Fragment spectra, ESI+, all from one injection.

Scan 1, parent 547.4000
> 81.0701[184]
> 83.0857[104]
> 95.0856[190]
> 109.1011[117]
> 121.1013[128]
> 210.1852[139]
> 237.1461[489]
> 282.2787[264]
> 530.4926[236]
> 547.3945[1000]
Low-mass fragments fit 109.1011 C8H13+, 95.0856 C7H11+, 83.0857 C6H11+, 81.0701 C6H9+. tR 526 s.

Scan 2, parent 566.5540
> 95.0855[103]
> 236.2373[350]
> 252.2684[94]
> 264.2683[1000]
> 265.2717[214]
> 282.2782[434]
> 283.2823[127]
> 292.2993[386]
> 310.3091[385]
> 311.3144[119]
A weak lead: Cer 36:1;O2, C36H71NO3, [M+H]+. tR 533 s.
Peak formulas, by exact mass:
- m/z 95.0855 C7H11+
- m/z 236.2373 C16H30N+
- m/z 252.2684 C17H34N+
- m/z 264.2683 C18H34N+
- m/z 282.2782 C18H36NO+
- m/z 292.2993 C20H38N+
- m/z 310.3091 C20H40NO+

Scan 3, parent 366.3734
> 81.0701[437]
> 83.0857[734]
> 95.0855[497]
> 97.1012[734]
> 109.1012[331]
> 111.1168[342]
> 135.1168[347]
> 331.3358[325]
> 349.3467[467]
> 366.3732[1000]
Ion C24H48NO+, likely [M+H]+ of C24H47NO; structure open. tR 541 s.
Peak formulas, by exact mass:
- m/z 81.0701 C6H9+
- m/z 83.0857 C6H11+
- m/z 95.0855 C7H11+
- m/z 97.1012 C7H13+
- m/z 109.1012 C8H13+
- m/z 111.1168 C8H15+
- m/z 331.3358 C24H43+ loss of H2O + NH3
- m/z 349.3467 C24H45O+ loss of NH3
- m/z 366.3732 C24H48NO+ precursor

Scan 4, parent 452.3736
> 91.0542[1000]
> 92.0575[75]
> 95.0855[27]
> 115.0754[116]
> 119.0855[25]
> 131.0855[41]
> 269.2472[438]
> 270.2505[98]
Ion C27H50NO4+, likely [M+NH4]+ of C27H46O4; structure open. Likely class: Benzene and substituted derivatives. tR 524 s.
Peak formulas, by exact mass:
- m/z 91.0542 C7H7+
- m/z 115.0754 C6H11O2+
- m/z 131.0855 C10H11+
- m/z 269.2472 C17H33O2+

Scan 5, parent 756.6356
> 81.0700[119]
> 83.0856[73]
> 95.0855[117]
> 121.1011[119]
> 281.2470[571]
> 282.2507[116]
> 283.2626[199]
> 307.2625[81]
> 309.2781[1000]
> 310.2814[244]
Formula candidates: C44H86NO8+, score 0.63. If right, neutral C44H85NO8, [M+H]+. If C44H86NO8+: fragments: 309.2781 C20H37O2+, 307.2625 C20H35O2+, 283.2626 C18H35O2+, 281.2470 C18H33O2+, 95.0855 C7H11+, 83.0856 C6H11+, 81.0700 C6H9+. tR 526 s.

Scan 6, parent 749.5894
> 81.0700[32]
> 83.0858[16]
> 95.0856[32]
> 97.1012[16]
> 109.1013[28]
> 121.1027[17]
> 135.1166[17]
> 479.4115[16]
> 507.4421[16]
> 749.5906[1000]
Tentative composition C45H81O8+. This scan alone may not settle the call. tR 544 s.
Peak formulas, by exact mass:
- m/z 81.0700 C6H9+
- m/z 83.0858 C6H11+
- m/z 95.0856 C7H11+
- m/z 97.1012 C7H13+
- m/z 109.1013 C8H13+
- m/z 479.4115 C30H55O4+
- m/z 507.4421 C32H59O4+
- m/z 749.5906 C45H81O8+ precursor
Ranked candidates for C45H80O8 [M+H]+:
- CCCCCCCCC=CCCCCCCCC(=O)OCC(COC(=O)CCC(=O)OCC)OC(=O)CCCCCCCC=CCCCCCCCC, p=0.17
- none of these, p=0.83

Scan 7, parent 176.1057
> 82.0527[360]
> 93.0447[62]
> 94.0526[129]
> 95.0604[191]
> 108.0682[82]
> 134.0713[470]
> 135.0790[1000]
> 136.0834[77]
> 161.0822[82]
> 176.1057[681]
Not annotated. tR 535 s.

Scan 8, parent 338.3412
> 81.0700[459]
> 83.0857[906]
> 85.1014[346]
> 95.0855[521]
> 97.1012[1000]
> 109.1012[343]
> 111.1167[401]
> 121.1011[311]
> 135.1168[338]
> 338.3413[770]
Ion C22H44NO+, likely [M+H]+ of C22H43NO; structure open. tR 533 s.
Peak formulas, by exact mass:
- m/z 81.0700 C6H9+
- m/z 83.0857 C6H11+
- m/z 85.1014 C6H13+
- m/z 95.0855 C7H11+
- m/z 97.1012 C7H13+
- m/z 109.1012 C8H13+
- m/z 111.1167 C8H15+
- m/z 338.3413 C22H44NO+ precursor

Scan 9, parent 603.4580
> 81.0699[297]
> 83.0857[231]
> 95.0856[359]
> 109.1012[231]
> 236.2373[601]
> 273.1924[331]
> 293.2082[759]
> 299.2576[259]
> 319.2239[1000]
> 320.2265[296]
Tentative composition C35H64NaO6+. tR 535 s.
Peak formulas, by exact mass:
- m/z 81.0699 C6H9+
- m/z 83.0857 C6H11+
- m/z 95.0856 C7H11+
- m/z 109.1012 C8H13+
- m/z 293.2082 C16H30NaO3+
- m/z 299.2576 C18H35O3+
- m/z 319.2239 C18H32NaO3+

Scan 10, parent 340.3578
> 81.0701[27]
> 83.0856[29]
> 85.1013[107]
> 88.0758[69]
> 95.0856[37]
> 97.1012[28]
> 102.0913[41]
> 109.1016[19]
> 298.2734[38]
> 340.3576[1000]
[M+H]+ of C22H45NO; a weak lead is Docosanamide, CCCCCCCCCCCCCCCCCCCCCC(N)=O or something close to it. tR 545 s.
Peak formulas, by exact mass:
- m/z 81.0701 C6H9+
- m/z 83.0856 C6H11+
- m/z 85.1013 C6H13+
- m/z 88.0758 C4H10NO+
- m/z 95.0856 C7H11+
- m/z 97.1012 C7H13+
- m/z 102.0913 C5H12NO+
- m/z 109.1016 C8H13+
- m/z 340.3576 C22H46NO+ precursor
Ranked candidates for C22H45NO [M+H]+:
- Docosanamide, CCCCCCCCCCCCCCCCCCCCCC(N)=O, p=0.58
- none of these, p=0.42

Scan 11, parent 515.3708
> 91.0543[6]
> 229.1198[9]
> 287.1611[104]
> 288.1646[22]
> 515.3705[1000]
Ion C30H52NaO5+, likely [M+Na]+ of C30H52O5; structure open. tR 531 s.
Peak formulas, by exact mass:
- m/z 91.0543 C7H7+
- m/z 229.1198 C13H18NaO2+
- m/z 287.1611 C16H24NaO3+
- m/z 515.3705 C30H52NaO5+ precursor
Ranked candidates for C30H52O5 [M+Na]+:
- 2-[2-(2-phenylmethoxypropoxy)propoxy]propyl tetradecanoate, CCCCCCCCCCCCCC(=O)OCC(C)OCC(C)OCC(C)OCc1ccccc1, p=0.13
- CCCCCCCCCCCCCC(=O)OC1CCC2(CO2)C(C2(C)OC2CC=C(C)C)C1OC (in silico), p=0.12
- none of these, p=0.75

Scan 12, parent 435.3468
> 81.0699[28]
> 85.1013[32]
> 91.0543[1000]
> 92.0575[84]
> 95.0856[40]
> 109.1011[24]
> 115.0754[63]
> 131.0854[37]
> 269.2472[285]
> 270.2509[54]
Tentative composition C27H47O4+. tR 525 s.
Peak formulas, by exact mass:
- m/z 91.0543 C7H7+
- m/z 95.0856 C7H11+
- m/z 115.0754 C6H11O2+
- m/z 269.2472 C17H33O2+

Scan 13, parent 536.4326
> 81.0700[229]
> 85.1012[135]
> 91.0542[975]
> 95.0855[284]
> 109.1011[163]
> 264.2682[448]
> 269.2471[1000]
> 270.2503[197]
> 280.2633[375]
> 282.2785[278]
Formula candidates: C32H58NO5+, score 0.58. If C32H58NO5+: main product ions: 282.2785 C18H36NO+, 280.2633 C18H34NO+, 269.2471 C17H33O2+, 264.2682 C18H34N+, 109.1011 C8H13+, 95.0855 C7H11+, 91.0542 C7H7+, 85.1012 C6H13+, 81.0700 C6H9+. tR 532 s.

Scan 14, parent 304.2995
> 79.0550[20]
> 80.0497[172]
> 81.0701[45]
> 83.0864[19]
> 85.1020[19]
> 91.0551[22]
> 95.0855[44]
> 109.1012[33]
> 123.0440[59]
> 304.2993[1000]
[M]+ of C21H38N; probably Cetylpyridinium, CCCCCCCCCCCCCCCC[n+]1ccccc1 or a near isomer. tR 524 s.
Peak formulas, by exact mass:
- m/z 79.0550 C6H7+
- m/z 80.0497 C5H6N+
- m/z 81.0701 C6H9+
- m/z 83.0864 C6H11+
- m/z 85.1020 C6H13+
- m/z 91.0551 C7H7+
- m/z 95.0855 C7H11+
- m/z 109.1012 C8H13+
- m/z 304.2993 C21H38N+ precursor
Ranked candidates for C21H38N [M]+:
- Cetylpyridinium, CCCCCCCCCCCCCCCC[n+]1ccccc1, p=0.89
- none of these, p=0.11

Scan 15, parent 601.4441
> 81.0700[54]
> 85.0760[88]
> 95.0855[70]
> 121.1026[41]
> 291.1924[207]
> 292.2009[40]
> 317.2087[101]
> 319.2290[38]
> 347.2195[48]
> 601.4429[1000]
Tentative composition C35H62NaO6+. tR 527 s.
Peak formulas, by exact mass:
- m/z 81.0700 C6H9+
- m/z 95.0855 C7H11+
- m/z 291.1924 C16H28NaO3+
- m/z 317.2087 C18H30NaO3+
- m/z 319.2290 C20H31O3+
- m/z 601.4429 C35H62NaO6+ precursor

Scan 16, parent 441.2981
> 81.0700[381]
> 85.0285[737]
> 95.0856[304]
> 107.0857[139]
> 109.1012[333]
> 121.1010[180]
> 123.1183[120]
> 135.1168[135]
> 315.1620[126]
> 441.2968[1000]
Ion C26H42NaO4+, likely [M+Na]+ of C26H42O4; structure open. This ion alone may not settle the call. tR 520 s.
Peak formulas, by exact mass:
- m/z 81.0700 C6H9+
- m/z 85.0285 C4H5O2+
- m/z 95.0856 C7H11+
- m/z 107.0857 C8H11+
- m/z 109.1012 C8H13+
- m/z 441.2968 C26H42NaO4+ precursor

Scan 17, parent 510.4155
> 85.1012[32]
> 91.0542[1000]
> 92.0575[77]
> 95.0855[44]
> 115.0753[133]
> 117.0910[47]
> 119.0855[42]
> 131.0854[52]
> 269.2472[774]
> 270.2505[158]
[M+NH4]+ of C30H52O5; a weak lead is 2-[2-(2-phenylmethoxypropoxy)propoxy]propyl tetradecanoate, CCCCCCCCCCCCCC(=O)OCC(C)OCC(C)OCC(C)OCc1ccccc1 or something close to it. tR 531 s.
Peak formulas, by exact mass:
- m/z 91.0542 C7H7+
- m/z 95.0855 C7H11+
- m/z 115.0753 C6H11O2+
- m/z 117.0910 C6H13O2+
- m/z 119.0855 C9H11+
- m/z 131.0854 C10H11+
- m/z 269.2472 C17H33O2+
Ranked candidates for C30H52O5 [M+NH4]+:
- 2-[2-(2-phenylmethoxypropoxy)propoxy]propyl tetradecanoate, CCCCCCCCCCCCCC(=O)OCC(C)OCC(C)OCC(C)OCc1ccccc1, p=0.39
- CCCCCCCCCCCCCC(=O)OC(C)COC(C)COC(C)COCc1ccccc1, p=0.28
- none of these, p=0.33

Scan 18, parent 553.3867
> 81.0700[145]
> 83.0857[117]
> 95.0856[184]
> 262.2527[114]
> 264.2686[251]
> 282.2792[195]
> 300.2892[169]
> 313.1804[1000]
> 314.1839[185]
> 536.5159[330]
Ion C30H58NaO5S+, likely [M+Na]+ of C30H58O5S; structure open. This ion alone may not settle the call. tR 543 s.
Peak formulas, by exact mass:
- m/z 81.0700 C6H9+
- m/z 83.0857 C6H11+
- m/z 95.0856 C7H11+
- m/z 313.1804 C15H30NaO3S+

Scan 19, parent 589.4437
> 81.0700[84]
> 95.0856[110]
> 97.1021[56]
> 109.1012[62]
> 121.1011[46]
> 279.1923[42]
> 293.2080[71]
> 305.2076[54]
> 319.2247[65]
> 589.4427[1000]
Tentative composition C34H62NaO6+. tR 528 s.
Peak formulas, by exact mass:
- m/z 81.0700 C6H9+
- m/z 95.0856 C7H11+
- m/z 97.1021 C7H13+
- m/z 109.1012 C8H13+
- m/z 279.1923 C15H28NaO3+
- m/z 293.2080 C16H30NaO3+
- m/z 305.2076 C17H30NaO3+
- m/z 319.2247 C18H32NaO3+
- m/z 589.4427 C34H62NaO6+ precursor

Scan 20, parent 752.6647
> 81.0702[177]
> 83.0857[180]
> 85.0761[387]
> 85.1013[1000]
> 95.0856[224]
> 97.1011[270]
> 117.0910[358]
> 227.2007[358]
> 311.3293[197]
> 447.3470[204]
Ion C42H90NO9+, likely [M+NH4]+ of C42H86O9; structure open. tR 533 s.
Peak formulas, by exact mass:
- m/z 81.0702 C6H9+
- m/z 83.0857 C6H11+
- m/z 85.1013 C6H13+
- m/z 95.0856 C7H11+
- m/z 97.1011 C7H13+
- m/z 117.0910 C6H13O2+
- m/z 227.2007 C14H27O2+
- m/z 311.3293 C21H43O+
Ranked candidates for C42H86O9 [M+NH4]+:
- CCCCCCCCCCCCCCCCCCOCC(C)OCC(C)OCC(C)OCC(C)OCC(C)OCC(C)OCC(C)OCC(C)O (in silico), p=0.20
- none of these, p=0.80

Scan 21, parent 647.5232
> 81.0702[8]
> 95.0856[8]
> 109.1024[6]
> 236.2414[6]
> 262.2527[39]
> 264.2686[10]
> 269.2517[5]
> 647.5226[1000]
Tentative composition C38H72NaO6+. This ion alone may not settle the call. tR 541 s.

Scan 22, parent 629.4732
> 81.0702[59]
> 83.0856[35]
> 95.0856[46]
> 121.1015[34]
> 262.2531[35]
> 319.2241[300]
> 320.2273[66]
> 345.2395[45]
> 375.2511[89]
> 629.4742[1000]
Tentative composition C37H66NaO6+. tR 541 s.
Peak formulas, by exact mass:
- m/z 81.0702 C6H9+
- m/z 83.0856 C6H11+
- m/z 95.0856 C7H11+
- m/z 319.2241 C18H32NaO3+
- m/z 345.2395 C20H34NaO3+
- m/z 629.4742 C37H66NaO6+ precursor

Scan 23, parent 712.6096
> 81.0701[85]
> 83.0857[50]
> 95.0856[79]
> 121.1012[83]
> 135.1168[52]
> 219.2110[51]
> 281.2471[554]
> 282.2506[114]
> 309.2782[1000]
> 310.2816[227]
Low-mass fragments fit 95.0856 C7H11+, 83.0857 C6H11+, 81.0701 C6H9+. tR 540 s.

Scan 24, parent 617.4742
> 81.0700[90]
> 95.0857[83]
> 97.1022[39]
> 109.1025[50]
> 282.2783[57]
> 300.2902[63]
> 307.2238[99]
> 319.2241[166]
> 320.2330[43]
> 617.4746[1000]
Tentative composition C36H66NaO6+. tR 545 s.
Peak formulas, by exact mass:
- m/z 81.0700 C6H9+
- m/z 95.0857 C7H11+
- m/z 97.1022 C7H13+
- m/z 307.2238 C17H32NaO3+
- m/z 319.2241 C18H32NaO3+
- m/z 617.4746 C36H66NaO6+ precursor

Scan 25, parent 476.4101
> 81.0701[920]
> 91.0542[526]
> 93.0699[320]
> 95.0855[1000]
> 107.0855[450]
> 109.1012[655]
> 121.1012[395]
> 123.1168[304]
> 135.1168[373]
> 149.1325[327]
Ion C30H54NO3+, likely [M+NH4]+ of C30H50O3; structure open. tR 523 s.
Peak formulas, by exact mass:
- m/z 81.0701 C6H9+
- m/z 91.0542 C7H7+
- m/z 93.0699 C7H9+
- m/z 95.0855 C7H11+
- m/z 107.0855 C8H11+
- m/z 109.1012 C8H13+
- m/z 149.1325 C11H17+

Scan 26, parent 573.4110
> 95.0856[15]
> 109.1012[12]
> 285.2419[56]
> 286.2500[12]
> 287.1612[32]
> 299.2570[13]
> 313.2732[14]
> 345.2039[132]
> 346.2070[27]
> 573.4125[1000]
Ion C33H58NaO6+, likely [M+Na]+ of C33H58O6; structure open. Likely class: Benzene and substituted derivatives. This ion alone may not settle the call. tR 537 s.
Peak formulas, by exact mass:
- m/z 95.0856 C7H11+
- m/z 109.1012 C8H13+
- m/z 285.2419 C17H33O3+
- m/z 287.1612 C16H24NaO3+
- m/z 299.2570 C18H35O3+
- m/z 313.2732 C19H37O3+
- m/z 345.2039 C19H30NaO4+
- m/z 573.4125 C33H58NaO6+ precursor

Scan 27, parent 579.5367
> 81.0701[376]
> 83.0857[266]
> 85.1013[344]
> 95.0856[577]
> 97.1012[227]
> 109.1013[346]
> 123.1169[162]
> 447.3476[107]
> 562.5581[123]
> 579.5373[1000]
Ion C37H71O4+, likely [M+H-H2O]+ of C37H72O5; structure open. tR 538 s.
Peak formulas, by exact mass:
- m/z 81.0701 C6H9+
- m/z 83.0857 C6H11+
- m/z 85.1013 C6H13+
- m/z 95.0856 C7H11+
- m/z 97.1012 C7H13+
- m/z 109.1013 C8H13+
- m/z 579.5373 C37H71O4+ precursor

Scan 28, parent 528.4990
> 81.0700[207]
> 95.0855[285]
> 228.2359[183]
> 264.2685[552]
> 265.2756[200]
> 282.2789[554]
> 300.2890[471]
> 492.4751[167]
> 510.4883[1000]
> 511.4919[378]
A weak lead: Cer 32:0;O3, C32H65NO4, [M+H]+. tR 542 s.
Peak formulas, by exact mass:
- m/z 81.0700 C6H9+
- m/z 95.0855 C7H11+
- m/z 264.2685 C18H34N+
- m/z 282.2789 C18H36NO+
- m/z 300.2890 C18H38NO2+
- m/z 492.4751 C32H62NO2+ loss of 2 H2O
- m/z 510.4883 C32H64NO3+ loss of H2O

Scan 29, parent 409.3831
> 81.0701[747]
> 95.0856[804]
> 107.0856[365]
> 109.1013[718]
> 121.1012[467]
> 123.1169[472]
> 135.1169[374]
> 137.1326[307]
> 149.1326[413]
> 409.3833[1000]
Composition C30H49+; not identified further. This scan alone may not settle the call. tR 539 s.
Peak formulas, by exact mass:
- m/z 81.0701 C6H9+
- m/z 95.0856 C7H11+
- m/z 107.0856 C8H11+
- m/z 109.1013 C8H13+
- m/z 137.1326 C10H17+
- m/z 149.1326 C11H17+
- m/z 409.3833 C30H49+ precursor

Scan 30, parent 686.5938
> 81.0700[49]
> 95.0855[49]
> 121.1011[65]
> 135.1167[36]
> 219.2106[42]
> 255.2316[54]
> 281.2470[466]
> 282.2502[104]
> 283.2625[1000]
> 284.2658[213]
Formula candidates: C40H80NO7+, score 0.73. If C40H80NO7+: peaks explained: 283.2625 C18H35O2+, 281.2470 C18H33O2+, 255.2316 C16H31O2+, 219.2106 C16H27+, 95.0855 C7H11+, 81.0700 C6H9+. tR 533 s.

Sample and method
Organisms in the study include: Homo sapiens, Propionibacterium acnes
Acquired on: Q Exactive
Preparation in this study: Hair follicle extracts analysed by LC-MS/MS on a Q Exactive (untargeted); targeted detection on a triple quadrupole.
Data set: hair follicles propimycin detection
MassIVE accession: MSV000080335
